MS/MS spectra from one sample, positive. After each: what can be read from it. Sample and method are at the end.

{"spectrum": "S1", "charge_state": "1+", "selected_ion_mz": 194.1176, "MZ": [135.0438, 194.1174, 58.0650, 142.9779, 107.0489, 170.9729, 67.9459, 147.9568, 119.9619, 82.9329, 149.0594, 160.9885, 176.0702, 85.9564, 118.9541, 148.0757, 176.1069, 105.0332, 148.1121, 121.0645, 108.9826, 93.0696, 134.0963, 165.9937, 152.0708, 126.9830, 79.0542, 147.9666, 137.9725], "abundance": [100, 90, 22, 18, 15, 13, 7, 5, 4, 3, 3, 3, 2, 2, 2, 2, 2, 2, 1, 1, 1, 1, 1, 1, 1, 1, 1, 1, 1], "assignment": ["C8H7O2+ loss of C3H9N", "C11H16NO2+ (precursor)", "C3H8N+", "", "C7H7O+ loss of C4H9NO", "", "", "", "", "", "", "", "", "", "", "", "", "", "", "", "", "", "", "", "", "", "", "", ""]}
-> Ion C11H16NO2+, likely [M]+ of C11H16NO2; structure open. Eluted at 285 s.
Candidates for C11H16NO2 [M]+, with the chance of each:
- (4-carboxyphenyl)methyl-trimethylazanium, C[N+](C)(C)Cc1ccc(C(=O)O)cc1 (0.55)
- (3-carboxyphenyl)methyl-trimethylazanium, C[N+](C)(C)Cc1cccc(C(=O)O)c1 (0.06)
- other (0.39)

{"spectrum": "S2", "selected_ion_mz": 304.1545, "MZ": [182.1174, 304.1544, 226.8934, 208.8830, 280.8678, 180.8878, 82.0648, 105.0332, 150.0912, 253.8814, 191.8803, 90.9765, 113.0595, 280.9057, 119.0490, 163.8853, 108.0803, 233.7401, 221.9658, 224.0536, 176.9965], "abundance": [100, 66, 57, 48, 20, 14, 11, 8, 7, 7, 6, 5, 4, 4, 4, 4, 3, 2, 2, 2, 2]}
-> [M+H]+ of C17H21NO4; best candidate, uncertain: Cocaine, COC(=O)C1C(OC(=O)c2ccccc2)CC2CCC1N2C. Eluted at 286 s.

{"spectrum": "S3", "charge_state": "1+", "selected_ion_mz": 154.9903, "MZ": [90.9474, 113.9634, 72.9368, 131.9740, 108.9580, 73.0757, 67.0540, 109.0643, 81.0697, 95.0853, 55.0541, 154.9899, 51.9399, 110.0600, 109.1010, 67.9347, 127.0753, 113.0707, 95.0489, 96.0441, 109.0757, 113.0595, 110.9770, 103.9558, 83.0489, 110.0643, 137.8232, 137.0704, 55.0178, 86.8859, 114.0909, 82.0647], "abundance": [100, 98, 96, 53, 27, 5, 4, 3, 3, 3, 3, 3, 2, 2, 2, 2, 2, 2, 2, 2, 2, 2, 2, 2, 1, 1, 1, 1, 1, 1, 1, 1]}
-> Reads as inorganic or metal-containing ion. Eluted at 286 s.

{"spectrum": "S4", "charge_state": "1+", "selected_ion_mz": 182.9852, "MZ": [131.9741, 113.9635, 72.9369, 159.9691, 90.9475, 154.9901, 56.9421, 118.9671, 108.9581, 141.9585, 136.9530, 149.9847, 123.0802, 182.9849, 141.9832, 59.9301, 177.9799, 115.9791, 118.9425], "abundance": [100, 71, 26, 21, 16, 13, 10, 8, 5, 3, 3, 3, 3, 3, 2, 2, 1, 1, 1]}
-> Reads as inorganic or metal-containing ion. Eluted at 286 s.

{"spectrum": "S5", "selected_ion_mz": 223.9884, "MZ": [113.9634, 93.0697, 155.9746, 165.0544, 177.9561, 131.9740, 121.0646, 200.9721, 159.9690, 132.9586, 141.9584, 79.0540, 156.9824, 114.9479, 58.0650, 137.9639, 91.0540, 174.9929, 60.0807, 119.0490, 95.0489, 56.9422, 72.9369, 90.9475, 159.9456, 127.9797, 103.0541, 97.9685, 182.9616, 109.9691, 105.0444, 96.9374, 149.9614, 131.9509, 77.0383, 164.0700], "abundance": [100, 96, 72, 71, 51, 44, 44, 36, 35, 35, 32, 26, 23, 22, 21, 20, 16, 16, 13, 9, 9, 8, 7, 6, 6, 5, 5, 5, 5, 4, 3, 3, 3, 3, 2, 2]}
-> Reads as inorganic or metal-containing ion. Eluted at 287 s.

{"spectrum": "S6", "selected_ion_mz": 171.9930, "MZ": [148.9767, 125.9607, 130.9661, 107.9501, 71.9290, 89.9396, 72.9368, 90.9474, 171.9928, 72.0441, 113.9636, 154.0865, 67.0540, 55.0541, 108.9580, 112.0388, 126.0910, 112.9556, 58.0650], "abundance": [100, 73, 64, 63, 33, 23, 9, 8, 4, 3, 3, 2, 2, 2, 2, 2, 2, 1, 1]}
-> Reads as inorganic or metal-containing ion. Eluted at 287 s.

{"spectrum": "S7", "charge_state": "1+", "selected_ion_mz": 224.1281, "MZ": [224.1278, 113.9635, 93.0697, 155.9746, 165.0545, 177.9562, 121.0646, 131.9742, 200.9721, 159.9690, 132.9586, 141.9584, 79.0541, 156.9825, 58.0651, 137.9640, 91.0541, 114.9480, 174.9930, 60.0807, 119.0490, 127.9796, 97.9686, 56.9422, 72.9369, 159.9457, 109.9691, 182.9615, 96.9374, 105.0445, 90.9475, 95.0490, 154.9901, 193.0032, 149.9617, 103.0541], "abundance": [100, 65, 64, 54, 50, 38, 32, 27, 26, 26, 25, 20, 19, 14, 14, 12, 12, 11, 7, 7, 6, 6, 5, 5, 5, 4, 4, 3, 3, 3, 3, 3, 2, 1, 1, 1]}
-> Ion formula probably C12H18NO3+. Much of the strong signal is not assigned to this ion. Eluted at 287 s.

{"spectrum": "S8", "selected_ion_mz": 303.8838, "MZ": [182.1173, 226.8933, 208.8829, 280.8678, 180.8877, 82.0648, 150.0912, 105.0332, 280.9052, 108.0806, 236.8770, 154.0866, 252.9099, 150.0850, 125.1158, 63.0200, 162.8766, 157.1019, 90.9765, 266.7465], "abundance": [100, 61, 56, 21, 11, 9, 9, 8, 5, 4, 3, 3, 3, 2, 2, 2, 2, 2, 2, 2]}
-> Reads as inorganic or metal-containing ion. This scan alone may not settle the call. Eluted at 288 s.

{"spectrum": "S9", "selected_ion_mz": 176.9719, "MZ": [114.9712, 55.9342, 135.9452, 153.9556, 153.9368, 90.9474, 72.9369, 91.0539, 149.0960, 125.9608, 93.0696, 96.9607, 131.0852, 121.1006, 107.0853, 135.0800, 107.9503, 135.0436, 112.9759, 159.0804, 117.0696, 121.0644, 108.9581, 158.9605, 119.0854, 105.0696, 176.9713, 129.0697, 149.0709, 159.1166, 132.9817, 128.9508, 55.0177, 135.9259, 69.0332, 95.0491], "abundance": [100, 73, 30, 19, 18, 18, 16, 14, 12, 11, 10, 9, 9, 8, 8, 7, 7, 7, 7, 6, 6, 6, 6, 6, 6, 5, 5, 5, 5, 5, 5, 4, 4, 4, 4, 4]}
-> Reads as inorganic or metal-containing ion. Eluted at 291 s.

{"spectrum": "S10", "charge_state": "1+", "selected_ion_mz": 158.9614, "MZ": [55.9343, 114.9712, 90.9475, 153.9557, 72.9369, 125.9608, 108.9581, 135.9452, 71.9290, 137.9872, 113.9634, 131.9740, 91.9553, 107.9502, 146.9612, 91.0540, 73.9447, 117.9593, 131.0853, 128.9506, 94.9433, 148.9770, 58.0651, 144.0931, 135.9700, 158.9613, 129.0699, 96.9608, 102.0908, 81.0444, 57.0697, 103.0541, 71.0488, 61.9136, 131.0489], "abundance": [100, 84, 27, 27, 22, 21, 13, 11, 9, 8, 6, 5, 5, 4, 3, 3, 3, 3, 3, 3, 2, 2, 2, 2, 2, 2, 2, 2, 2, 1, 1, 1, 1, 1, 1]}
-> Reads as inorganic or metal-containing ion. Eluted at 291 s.

{"spectrum": "S11", "charge_state": "1+", "selected_ion_mz": 194.1177, "MZ": [135.0439, 194.1174, 58.0650, 142.9779, 170.9729, 107.0489, 67.9459, 147.9568, 149.0597, 119.9621, 85.9564, 59.0728, 176.0708, 147.9668, 82.9330, 118.9542, 103.9671, 108.9726, 176.1070, 101.9512, 160.9890, 126.9833, 148.0759, 148.1121], "abundance": [100, 86, 22, 19, 14, 13, 8, 5, 3, 2, 2, 2, 2, 2, 2, 1, 1, 1, 1, 1, 1, 1, 1, 1], "assignment": ["C8H7O2+ loss of C3H9N", "C11H16NO2+ (precursor)", "C3H8N+", "", "", "C7H7O+ loss of C4H9NO", "", "", "", "", "", "", "", "", "", "", "", "", "", "", "", "", "", ""]}
-> Composition C11H16NO2+; not identified further. This scan alone may not settle the call. Eluted at 291 s.

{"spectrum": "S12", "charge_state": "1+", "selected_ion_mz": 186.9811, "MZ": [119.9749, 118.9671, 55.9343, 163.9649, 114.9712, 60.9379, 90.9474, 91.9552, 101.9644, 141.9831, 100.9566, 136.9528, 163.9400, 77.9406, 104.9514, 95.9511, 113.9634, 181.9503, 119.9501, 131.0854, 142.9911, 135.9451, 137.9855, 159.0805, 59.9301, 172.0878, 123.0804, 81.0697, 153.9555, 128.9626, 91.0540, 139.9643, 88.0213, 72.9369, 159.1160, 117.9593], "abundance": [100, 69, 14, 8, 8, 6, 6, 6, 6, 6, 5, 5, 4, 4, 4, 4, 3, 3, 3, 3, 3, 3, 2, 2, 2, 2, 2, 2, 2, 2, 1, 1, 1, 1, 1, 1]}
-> Reads as inorganic or metal-containing ion. Eluted at 291 s.

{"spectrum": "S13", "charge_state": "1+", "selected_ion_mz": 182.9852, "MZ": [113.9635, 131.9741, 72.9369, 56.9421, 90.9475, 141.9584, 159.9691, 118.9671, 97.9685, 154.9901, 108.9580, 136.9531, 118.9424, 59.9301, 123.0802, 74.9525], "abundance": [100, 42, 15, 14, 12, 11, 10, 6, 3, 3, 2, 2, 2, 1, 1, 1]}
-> Reads as inorganic or metal-containing ion. Eluted at 292 s.

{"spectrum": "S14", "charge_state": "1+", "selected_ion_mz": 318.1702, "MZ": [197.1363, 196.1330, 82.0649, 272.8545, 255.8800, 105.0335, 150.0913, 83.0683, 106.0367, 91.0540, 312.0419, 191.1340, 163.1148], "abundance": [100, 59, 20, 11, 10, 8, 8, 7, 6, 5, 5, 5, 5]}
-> Composition C18H24NO4+; not identified further. Much of the strong signal is not assigned to this ion. Eluted at 293 s.

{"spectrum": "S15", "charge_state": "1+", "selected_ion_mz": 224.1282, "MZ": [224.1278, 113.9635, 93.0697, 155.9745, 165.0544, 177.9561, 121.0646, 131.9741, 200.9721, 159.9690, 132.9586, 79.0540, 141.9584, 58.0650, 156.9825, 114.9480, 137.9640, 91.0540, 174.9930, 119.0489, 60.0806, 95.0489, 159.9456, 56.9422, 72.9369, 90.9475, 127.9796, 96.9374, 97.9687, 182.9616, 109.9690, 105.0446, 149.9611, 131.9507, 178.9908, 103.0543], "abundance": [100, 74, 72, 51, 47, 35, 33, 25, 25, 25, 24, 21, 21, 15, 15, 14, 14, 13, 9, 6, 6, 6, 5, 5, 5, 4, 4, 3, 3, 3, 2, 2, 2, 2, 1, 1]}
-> Ion formula probably C12H18NO3+. Much of the strong signal is not assigned to this ion. Eluted at 294 s.

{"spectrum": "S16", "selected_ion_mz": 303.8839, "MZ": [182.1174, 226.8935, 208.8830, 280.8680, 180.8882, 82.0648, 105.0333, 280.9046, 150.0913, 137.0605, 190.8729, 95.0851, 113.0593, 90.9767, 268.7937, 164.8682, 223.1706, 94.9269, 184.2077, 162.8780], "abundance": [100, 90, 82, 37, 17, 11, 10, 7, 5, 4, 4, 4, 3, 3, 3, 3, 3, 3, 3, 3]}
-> Reads as inorganic or metal-containing ion. This scan alone may not settle the call. Eluted at 295 s.

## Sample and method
MS platform: Orbitrap Fusion Lumos
Study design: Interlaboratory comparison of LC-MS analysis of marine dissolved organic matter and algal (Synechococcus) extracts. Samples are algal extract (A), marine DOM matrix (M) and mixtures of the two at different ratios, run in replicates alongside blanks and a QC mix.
Sample: run type: blank; method: positive mode, MS2, Orbitrap Fusion Lumos
Dataset: DOM LCMS-Interlab Study 2021 Lab5, version 2
Repository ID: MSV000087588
